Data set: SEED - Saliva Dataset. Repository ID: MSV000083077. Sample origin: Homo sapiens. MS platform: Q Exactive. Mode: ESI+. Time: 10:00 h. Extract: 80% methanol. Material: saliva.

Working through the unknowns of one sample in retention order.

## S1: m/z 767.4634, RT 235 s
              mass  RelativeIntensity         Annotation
           73.0287                  4          C3H5O2+
           73.0651                  5           C4H9O+
           87.0441                 24          C4H7O2+
           89.0597                100 C4H9O2+ (piece *CCOCCO)
          131.0702                  4         C6H11O3+
          133.0859                 44 C6H13O3+ (piece *CCOCCOCCO)
          177.1122                  9 C8H17O4+ (piece *CCOCCOCCOCCO)
-> Likely HO-PEG17-OH, OCCOCCOCCOCCOCCOCCOCCOCCOCCOCCOCCOCCOCCOCCOCCOCCOCCO (C34H70O18, [M+H]+). Likely class: Organooxygen compounds. Estimated probability 0.80.
Possible structures for C34H70O18 [M+H]+ (probability): HO-PEG17-OH, OCCOCCOCCOCCOCCOCCOCCOCCOCCOCCOCCOCCOCCOCCOCCOCCOCCO (0.80) | other (0.20)

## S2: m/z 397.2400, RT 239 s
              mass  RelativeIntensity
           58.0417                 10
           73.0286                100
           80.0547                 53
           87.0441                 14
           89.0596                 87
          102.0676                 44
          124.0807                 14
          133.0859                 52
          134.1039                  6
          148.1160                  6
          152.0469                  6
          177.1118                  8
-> Small ions: 133.0859 C6H13O3+, 89.0596 C4H9O2+, 87.0441 C4H7O2+, 73.0286 C3H5O2+. Often a marker: 133.0859 (polyethylene glycol unit), 89.0596 (polyethylene glycol unit); isomers are possible. Formula: undetermined. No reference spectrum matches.

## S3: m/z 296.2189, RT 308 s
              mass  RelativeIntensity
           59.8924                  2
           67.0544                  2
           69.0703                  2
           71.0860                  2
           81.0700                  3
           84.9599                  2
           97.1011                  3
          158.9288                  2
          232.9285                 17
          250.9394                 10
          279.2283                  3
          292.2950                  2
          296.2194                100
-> Reads as inorganic or metal-containing ion. A better scan would help confirm this. Estimated probability 0.78.

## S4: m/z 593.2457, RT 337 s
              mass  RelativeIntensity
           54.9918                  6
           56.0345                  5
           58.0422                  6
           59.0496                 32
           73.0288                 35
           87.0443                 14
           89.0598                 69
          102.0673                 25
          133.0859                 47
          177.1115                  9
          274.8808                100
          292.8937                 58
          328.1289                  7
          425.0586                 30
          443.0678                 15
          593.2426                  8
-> Small ions: 133.0859 C6H13O3+, 89.0598 C4H9O2+, 87.0443 C4H7O2+, 73.0288 C3H5O2+, 59.0496 C3H7O+. Often a marker: 133.0859 (polyethylene glycol unit), 89.0598 (polyethylene glycol unit); isomers are possible. Formula: undetermined. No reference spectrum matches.

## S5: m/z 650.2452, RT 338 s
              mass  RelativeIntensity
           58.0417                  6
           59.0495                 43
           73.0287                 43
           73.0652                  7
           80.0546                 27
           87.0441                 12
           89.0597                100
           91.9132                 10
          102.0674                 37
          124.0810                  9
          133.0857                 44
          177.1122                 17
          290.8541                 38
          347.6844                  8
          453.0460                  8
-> Small ions: 89.0597 C4H9O2+, 87.0441 C4H7O2+, 73.0652 C4H9O+, 73.0287 C3H5O2+, 59.0495 C3H7O+. Often a marker: 89.0597 (polyethylene glycol unit); isomers are possible. Candidate ion formulas, none certain: C31H40NO14+, score 0.31. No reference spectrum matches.

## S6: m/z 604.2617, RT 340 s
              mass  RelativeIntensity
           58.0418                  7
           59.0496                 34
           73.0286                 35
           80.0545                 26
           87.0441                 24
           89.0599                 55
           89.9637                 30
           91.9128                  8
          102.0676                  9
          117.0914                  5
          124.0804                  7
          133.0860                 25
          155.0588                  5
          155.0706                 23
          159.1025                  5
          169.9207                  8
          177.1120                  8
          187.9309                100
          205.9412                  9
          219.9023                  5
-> Small ions: 155.0706 C8H11O3+, 133.0860 C6H13O3+, 89.0599 C4H9O2+, 87.0441 C4H7O2+, 73.0286 C3H5O2+, 59.0496 C3H7O+. Often a marker: 133.0860 (polyethylene glycol unit), 89.0599 (polyethylene glycol unit); isomers are possible. Formula: undetermined. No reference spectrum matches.

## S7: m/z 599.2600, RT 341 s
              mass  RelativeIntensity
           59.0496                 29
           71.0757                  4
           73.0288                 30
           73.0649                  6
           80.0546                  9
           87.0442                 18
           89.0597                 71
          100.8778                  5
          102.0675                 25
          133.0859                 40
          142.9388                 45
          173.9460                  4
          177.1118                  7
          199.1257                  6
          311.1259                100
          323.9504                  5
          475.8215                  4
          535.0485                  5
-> Small ions: 133.0859 C6H13O3+, 89.0597 C4H9O2+, 87.0442 C4H7O2+, 73.0649 C4H9O+, 73.0288 C3H5O2+, 59.0496 C3H7O+. Often a marker: 133.0859 (polyethylene glycol unit), 89.0597 (polyethylene glycol unit); isomers are possible. Formula: undetermined. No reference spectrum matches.

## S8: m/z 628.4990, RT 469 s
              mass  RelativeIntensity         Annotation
           51.9387                  7
           57.0703                  7            C4H9+
           59.0496                 35           C3H7O+
           67.0163                  5
           69.9843                  6
           71.0860                  9           C5H11+
           73.0285                 15          C3H5O2+
           73.0652                  8           C4H9O+
           80.9480                  9
           85.1013                  8           C6H13+
           87.0443                  6          C4H7O2+
           89.0598                100          C4H9O2+
          117.0912                  9         C6H13O2+
          133.0859                 34         C6H13O3+
          144.8855                  6
          177.1125                 12         C8H17O4+
          219.8520                  6
          306.7146                  7
          354.3357                  8
-> [M+NH4]+ of C32H66O10; a weak lead is CCCCCCCCCCCCCCOCCOCCOCCOCCOCCOCCOCCOCCOCCO or something close to it. Estimated probability 0.51.
Possible structures for C32H66O10 [M+NH4]+ (probability): CCCCCCCCCCCCCCOCCOCCOCCOCCOCCOCCOCCOCCOCCO (0.35) | CCCCCCCCOCCOCCOCCOCCOCCOCCOCCOCCOCCOCCCCCC (0.04) | CCCCCCCOCCOCCOCCOCCOCCOCCOCCOCCOCCOCCCCCCC (0.04) | other (0.57)
